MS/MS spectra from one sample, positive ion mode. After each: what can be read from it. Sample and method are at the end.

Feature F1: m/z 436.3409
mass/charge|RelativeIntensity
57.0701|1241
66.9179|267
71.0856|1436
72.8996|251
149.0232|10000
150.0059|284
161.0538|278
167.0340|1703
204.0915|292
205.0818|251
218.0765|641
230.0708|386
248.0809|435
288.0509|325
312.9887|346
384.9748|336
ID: The ion is C26H46NO4+. A better scan would help confirm this. tR 2.3 min.
Structure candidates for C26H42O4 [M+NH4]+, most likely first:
  0.23 Diisononyl phthalate, CC(C)CCCCCCOC(=O)c1ccccc1C(=O)OCCCCCCC(C)C
  0.05 Dinonyl phthalate, CCCCCCCCCOC(=O)c1ccccc1C(=O)OCCCCCCCCC
  0.03 Octyl decyl phthalate, CCCCCCCCCCOC(=O)c1ccccc1C(=O)OCCCCCCCC
  0.69 other
Peak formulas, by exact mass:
  167.0340 = C8H7O4+
  149.0232 = C8H5O3+
  71.0856 = C5H11+
  57.0701 = C4H9+

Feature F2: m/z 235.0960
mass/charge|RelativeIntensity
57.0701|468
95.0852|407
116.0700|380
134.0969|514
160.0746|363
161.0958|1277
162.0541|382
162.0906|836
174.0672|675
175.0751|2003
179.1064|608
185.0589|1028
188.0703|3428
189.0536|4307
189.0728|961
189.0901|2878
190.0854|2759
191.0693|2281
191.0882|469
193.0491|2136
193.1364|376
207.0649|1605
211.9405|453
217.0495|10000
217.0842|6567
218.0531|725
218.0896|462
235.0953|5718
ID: Ion C13H15O4+, likely [M+H]+ of C13H14O4; structure open. tR 2.3 min.

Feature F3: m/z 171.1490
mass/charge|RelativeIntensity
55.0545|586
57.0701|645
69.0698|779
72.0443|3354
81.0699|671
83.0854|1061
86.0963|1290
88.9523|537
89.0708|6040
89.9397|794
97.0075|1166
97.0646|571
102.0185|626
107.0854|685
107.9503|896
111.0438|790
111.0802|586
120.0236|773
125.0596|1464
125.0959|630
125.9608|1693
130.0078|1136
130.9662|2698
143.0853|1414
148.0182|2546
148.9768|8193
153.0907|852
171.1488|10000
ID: Tentative composition C9H19N2O+. tR 2.3 min.

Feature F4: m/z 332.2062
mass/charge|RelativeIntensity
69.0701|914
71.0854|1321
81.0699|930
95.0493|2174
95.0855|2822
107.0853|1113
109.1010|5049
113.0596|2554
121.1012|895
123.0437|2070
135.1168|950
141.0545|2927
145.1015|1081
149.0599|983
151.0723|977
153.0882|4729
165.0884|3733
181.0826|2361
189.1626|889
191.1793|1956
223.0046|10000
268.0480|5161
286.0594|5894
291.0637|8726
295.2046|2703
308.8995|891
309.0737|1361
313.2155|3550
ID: Tentative composition C16H30NO6+. A better scan would help confirm this. Much of the strong signal is not assigned to this ion. tR 2.3 min.

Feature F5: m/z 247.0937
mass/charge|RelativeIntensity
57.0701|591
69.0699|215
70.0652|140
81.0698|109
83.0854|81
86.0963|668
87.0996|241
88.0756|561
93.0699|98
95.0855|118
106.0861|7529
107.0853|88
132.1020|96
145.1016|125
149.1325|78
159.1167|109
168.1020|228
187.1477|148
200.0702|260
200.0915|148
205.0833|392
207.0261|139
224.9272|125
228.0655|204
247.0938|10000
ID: Tentative composition C12H16NaO4+. tR 2.4 min.

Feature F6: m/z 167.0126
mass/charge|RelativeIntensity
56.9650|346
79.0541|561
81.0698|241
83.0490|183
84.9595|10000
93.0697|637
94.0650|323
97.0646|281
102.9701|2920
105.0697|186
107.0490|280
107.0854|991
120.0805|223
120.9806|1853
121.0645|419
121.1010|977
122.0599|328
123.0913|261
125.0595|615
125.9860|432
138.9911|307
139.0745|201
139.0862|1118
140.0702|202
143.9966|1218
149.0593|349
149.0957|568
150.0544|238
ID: Reads as calcium adduct ion (CaC5H7N2O2+). A better scan would help confirm this. tR 2.4 min.

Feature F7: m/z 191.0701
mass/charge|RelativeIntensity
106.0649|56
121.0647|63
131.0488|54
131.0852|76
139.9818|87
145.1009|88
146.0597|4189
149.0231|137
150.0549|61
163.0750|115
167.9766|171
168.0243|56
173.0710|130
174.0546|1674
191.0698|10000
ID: Reads as calcium adduct ion (CaC5H15N2O3+). tR 2.4 min.

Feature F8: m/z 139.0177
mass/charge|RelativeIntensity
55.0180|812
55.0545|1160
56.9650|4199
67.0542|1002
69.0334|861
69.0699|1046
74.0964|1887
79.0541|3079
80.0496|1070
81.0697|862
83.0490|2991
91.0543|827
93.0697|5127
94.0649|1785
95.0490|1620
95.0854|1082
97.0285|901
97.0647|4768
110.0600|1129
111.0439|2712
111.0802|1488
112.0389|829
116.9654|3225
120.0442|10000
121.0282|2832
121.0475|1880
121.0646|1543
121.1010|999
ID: By mass alone: 55.0545 C4H7+. Formula: undetermined. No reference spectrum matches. tR 2.4 min.

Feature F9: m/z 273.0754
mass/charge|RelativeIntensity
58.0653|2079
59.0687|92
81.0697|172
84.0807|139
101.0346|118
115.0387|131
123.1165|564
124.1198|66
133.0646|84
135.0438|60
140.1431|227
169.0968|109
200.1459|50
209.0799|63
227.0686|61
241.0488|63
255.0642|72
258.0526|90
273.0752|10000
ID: Tentative composition C15H13O5+. tR 2.5 min.

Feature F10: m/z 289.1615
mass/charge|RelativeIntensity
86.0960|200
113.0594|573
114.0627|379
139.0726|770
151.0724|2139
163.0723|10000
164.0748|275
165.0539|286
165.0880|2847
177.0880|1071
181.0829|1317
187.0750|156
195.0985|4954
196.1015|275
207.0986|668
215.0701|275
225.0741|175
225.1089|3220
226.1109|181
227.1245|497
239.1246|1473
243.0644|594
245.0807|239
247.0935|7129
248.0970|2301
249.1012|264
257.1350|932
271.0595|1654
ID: Tentative composition C10H21N6O4+. tR 2.5 min.

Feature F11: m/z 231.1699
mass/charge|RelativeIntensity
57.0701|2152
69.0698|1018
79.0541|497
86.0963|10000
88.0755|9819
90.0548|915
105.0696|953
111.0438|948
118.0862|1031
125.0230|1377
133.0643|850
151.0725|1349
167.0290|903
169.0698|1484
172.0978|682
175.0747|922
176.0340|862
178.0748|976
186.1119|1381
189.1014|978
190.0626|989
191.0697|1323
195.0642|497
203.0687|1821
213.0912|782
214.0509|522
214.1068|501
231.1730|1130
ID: Ion C11H23N2O3+, likely [M+H]+ of C11H22N2O3; structure open. Class: Carboxylic acids and derivatives. tR 2.5 min.
Peak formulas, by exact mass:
  186.1119 = C9H16NO3+ (C2H7N lost)
  125.0230 = C6H5O3+
  118.0862 = C5H12NO2+
  111.0438 = C6H7O2+
  105.0696 = C8H9+
  90.0548 = C3H8NO2+
  88.0755 = C4H10NO+
  86.0963 = C5H12N+
  79.0541 = C6H7+
  69.0698 = C5H9+
  57.0701 = C4H9+

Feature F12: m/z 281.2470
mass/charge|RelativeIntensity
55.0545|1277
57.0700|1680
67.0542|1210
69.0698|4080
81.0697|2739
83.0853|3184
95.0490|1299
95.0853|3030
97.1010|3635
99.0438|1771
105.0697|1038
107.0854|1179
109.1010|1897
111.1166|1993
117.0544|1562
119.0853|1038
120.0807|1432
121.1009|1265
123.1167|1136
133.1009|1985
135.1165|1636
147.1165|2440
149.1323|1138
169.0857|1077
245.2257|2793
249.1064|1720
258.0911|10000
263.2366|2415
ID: Mass differences fit H2O to 263.2366, 2 H2O to 245.2257. By mass alone: 149.1323 C11H17+, 135.1165 C10H15+, 123.1167 C9H15+, 121.1009 C9H13+, 111.1166 C8H15+, 109.1010 C8H13+, 107.0854 C8H11+, 99.0438 C5H7O2+, 97.1010 C7H13+, 95.0853 C7H11+, 95.0490 C6H7O+, 83.0853 C6H11+, 81.0697 C6H9+, 69.0698 C5H9+, 67.0542 C5H7+, 57.0700 C4H9+, 55.0545 C4H7+. Formula: undetermined. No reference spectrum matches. tR 2.5 min.

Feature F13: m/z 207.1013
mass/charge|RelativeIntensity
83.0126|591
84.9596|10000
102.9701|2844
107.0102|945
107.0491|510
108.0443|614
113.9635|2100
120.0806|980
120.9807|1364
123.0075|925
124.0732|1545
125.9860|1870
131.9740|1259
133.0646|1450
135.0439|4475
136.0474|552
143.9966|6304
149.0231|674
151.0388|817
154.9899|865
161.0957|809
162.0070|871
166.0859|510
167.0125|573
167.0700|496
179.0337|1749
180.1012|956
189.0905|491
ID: The ion is C12H15O3+. A better scan would help confirm this. Much of the strong signal is not assigned to this ion. tR 2.6 min.

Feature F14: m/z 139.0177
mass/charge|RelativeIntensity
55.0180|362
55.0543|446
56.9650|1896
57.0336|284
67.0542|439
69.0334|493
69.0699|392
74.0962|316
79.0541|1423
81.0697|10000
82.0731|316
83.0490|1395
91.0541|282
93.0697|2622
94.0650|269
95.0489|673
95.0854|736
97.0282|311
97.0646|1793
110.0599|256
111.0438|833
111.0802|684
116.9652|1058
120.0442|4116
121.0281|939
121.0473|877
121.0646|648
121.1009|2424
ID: Formula: undetermined. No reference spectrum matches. tR 2.6 min.

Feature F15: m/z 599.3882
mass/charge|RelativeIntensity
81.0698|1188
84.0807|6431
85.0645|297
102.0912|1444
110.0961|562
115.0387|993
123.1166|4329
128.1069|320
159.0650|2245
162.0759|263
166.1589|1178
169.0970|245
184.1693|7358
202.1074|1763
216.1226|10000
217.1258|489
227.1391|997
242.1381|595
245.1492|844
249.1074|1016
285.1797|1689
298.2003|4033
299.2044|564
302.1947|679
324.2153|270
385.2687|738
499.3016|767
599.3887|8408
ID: Tentative composition C31H55N2O9+. tR 2.6 min.
Peak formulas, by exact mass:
  599.3887 = C31H55N2O9+ (precursor)
  499.3016 = C25H43N2O8+
  385.2687 = C20H37N2O5+
  302.1947 = C15H28NO5+
  298.2003 = C16H28NO4+
  285.1797 = C14H25N2O4+
  249.1074 = C9H17N2O6+
  245.1492 = C11H21N2O4+
  242.1381 = C12H20NO4+
  227.1391 = C11H19N2O3+
  216.1226 = C10H18NO4+
  202.1074 = C9H16NO4+
  184.1693 = C11H22NO+
  166.1589 = C11H20N+
  159.0650 = C7H11O4+
  123.1166 = C9H15+
  115.0387 = C5H7O3+
  110.0961 = C7H12N+
  102.0912 = C5H12NO+
  84.0807 = C5H10N+
  81.0698 = C6H9+

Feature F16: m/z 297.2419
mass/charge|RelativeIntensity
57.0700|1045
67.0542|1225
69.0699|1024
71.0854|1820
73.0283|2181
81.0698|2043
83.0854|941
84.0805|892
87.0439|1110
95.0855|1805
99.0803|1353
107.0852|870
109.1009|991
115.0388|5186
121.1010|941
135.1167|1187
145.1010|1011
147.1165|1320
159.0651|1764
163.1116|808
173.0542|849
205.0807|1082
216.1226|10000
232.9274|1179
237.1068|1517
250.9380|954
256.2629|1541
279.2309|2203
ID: The ion is C18H33O3+. tR 2.7 min.
Peak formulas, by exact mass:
  279.2309 = C18H31O2+ (H2O lost)
  163.1116 = C11H15O+
  147.1165 = C11H15+
  145.1010 = C11H13+
  135.1167 = C10H15+
  121.1010 = C9H13+
  115.0388 = C5H7O3+
  109.1009 = C8H13+
  107.0852 = C8H11+
  99.0803 = C6H11O+
  95.0855 = C7H11+
  87.0439 = C4H7O2+
  83.0854 = C6H11+
  81.0698 = C6H9+
  73.0283 = C3H5O2+
  71.0854 = C5H11+
  69.0699 = C5H9+
  67.0542 = C5H7+
  57.0700 = C4H9+

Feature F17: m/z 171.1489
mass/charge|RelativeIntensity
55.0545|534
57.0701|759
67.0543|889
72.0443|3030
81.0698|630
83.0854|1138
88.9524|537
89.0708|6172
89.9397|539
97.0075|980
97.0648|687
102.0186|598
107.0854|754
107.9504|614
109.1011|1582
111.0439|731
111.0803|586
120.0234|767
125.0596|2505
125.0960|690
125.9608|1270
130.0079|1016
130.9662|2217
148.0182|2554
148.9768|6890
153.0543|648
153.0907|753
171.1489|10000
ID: Tentative composition C9H19N2O+. tR 2.7 min.

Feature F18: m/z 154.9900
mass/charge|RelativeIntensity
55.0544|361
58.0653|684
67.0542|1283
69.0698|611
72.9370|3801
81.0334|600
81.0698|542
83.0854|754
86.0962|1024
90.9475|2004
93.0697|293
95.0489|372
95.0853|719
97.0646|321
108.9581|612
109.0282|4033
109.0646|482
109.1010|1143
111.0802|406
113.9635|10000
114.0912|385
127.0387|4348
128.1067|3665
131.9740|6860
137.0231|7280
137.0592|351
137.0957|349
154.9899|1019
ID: Reads as iron adduct ion (FeC4H7N2O+). tR 2.7 min.

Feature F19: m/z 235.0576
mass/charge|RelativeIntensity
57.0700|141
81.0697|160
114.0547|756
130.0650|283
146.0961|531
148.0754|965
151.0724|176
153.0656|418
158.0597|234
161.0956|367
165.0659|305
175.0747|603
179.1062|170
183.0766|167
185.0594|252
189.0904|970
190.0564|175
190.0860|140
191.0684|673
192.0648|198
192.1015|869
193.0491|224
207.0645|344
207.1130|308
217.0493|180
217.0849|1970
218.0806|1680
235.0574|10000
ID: Tentative composition C10H12NaO5+. This ion alone may not settle the call. tR 2.8 min.

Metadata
Source: Alternaria
MS platform: Q Exactive
Study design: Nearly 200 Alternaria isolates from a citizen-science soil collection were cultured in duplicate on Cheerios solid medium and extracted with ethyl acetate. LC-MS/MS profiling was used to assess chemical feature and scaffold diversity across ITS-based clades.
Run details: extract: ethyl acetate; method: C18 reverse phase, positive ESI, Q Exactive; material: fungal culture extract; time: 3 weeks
Title: Chemical and Genetic Fungal Diversity
